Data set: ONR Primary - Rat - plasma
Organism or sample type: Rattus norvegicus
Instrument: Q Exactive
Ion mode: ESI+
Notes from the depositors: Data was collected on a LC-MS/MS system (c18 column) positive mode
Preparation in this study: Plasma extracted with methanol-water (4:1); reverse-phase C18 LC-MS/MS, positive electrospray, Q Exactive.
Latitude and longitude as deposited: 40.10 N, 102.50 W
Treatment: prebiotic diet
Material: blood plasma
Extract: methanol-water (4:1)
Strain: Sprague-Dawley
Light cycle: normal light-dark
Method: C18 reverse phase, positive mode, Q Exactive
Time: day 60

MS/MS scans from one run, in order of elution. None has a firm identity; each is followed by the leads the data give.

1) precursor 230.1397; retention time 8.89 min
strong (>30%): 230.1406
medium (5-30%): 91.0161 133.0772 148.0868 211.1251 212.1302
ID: Tentative composition C12H16N5+. The call may need more than this one scan.

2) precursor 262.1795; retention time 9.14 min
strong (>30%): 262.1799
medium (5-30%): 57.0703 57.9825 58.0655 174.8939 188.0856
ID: Composition C16H24NO2+; not identified further. This scan alone may not settle the call.
Possible structures for C16H25NO3 [M+H-H2O]+ (probability): Axomadol, COc1cccc(C2(O)CC(O)CCC2CN(C)C)c1, p=25%; not listed, p=75%
Fragment ions: 57.0703 C4H9+; 58.0655 C3H8N+; 262.1799 C16H24NO2+ (precursor)

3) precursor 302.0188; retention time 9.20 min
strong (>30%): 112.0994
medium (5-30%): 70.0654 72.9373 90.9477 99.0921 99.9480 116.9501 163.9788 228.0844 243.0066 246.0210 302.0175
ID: Tentative formulas, best first: C11H13ClN3OS2+ (score 0.11, explains 54%).

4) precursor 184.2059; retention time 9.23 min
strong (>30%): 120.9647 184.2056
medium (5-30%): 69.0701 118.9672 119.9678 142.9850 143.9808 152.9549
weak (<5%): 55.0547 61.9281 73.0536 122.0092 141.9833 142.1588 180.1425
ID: No confident match or formula.

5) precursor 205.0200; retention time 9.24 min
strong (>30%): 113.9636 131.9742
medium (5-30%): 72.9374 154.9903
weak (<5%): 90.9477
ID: Reads as inorganic or metal-containing ion.

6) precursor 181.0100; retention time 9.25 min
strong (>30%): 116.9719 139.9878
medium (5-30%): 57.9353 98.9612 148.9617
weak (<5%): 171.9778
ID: Reads as inorganic or metal-containing ion.

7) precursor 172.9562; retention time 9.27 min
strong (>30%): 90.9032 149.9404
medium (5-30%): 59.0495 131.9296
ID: Reads as inorganic or metal-containing ion.

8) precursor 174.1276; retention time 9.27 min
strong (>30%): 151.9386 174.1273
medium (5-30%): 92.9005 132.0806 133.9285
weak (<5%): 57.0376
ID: Tentative composition C12H16N+.

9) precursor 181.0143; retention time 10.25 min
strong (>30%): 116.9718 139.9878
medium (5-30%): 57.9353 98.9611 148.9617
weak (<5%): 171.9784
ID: Reads as inorganic or metal-containing ion.

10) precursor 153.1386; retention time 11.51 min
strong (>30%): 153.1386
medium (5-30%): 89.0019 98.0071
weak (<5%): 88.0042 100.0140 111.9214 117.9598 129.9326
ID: Tentative composition C9H17N2+. This scan alone may not settle the call.

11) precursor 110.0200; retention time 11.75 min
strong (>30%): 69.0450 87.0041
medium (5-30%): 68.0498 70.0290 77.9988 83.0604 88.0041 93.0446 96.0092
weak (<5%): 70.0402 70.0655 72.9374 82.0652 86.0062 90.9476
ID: Not annotated.

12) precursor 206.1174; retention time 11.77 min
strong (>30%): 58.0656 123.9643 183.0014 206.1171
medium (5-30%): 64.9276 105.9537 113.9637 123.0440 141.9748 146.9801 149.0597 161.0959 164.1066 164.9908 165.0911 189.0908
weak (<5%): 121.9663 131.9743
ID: Composition C12H16NO2+; not identified further. This scan alone may not settle the call.

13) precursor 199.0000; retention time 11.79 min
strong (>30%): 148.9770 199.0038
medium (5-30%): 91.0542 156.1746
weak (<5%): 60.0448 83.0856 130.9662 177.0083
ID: Not annotated.

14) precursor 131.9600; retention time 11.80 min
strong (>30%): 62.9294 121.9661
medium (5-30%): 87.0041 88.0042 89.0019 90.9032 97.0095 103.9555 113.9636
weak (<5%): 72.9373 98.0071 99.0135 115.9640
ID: Reads as inorganic or metal-containing ion.

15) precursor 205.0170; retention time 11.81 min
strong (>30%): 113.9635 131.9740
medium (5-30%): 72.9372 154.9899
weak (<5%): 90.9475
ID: Reads as inorganic or metal-containing ion.

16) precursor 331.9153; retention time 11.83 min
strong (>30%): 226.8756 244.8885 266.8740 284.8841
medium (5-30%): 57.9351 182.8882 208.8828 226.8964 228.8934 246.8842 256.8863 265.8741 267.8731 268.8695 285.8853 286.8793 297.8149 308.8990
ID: Reads as inorganic or metal-containing ion.

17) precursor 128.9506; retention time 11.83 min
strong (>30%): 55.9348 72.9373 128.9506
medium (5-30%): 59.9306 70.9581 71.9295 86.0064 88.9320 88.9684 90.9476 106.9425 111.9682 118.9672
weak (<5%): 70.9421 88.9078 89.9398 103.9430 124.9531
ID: Reads as inorganic or metal-containing ion.

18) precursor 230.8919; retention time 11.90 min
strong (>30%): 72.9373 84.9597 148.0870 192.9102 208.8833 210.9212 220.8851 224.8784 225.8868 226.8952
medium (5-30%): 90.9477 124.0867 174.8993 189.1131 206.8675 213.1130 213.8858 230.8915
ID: Reads as inorganic or metal-containing ion.

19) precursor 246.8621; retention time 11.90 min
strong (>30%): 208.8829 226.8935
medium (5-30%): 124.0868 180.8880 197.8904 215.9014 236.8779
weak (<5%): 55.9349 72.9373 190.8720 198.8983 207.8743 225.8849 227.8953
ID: Reads as inorganic or metal-containing ion.

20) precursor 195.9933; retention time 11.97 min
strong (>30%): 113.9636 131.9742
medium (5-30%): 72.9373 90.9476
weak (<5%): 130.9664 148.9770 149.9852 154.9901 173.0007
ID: Reads as inorganic or metal-containing ion.

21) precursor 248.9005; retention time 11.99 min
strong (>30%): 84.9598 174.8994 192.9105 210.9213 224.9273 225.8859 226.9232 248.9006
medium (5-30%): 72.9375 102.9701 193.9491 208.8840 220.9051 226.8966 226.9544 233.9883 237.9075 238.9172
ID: Reads as inorganic or metal-containing ion.

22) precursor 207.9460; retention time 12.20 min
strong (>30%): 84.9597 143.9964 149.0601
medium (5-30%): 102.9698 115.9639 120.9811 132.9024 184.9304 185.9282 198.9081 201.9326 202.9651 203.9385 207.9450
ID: Reads as inorganic or metal-containing ion.

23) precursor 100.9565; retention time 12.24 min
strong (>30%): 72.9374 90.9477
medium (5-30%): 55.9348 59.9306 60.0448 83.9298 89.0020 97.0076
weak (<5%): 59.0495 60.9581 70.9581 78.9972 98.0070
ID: Reads as inorganic or metal-containing ion.

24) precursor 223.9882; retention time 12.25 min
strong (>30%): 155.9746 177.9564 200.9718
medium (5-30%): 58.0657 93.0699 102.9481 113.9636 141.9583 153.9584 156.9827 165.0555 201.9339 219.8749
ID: Reads as inorganic or metal-containing ion.

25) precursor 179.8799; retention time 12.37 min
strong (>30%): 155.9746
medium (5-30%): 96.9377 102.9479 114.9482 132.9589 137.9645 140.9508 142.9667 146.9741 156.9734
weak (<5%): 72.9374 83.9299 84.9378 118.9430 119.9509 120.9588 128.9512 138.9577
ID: Reads as inorganic or metal-containing ion.
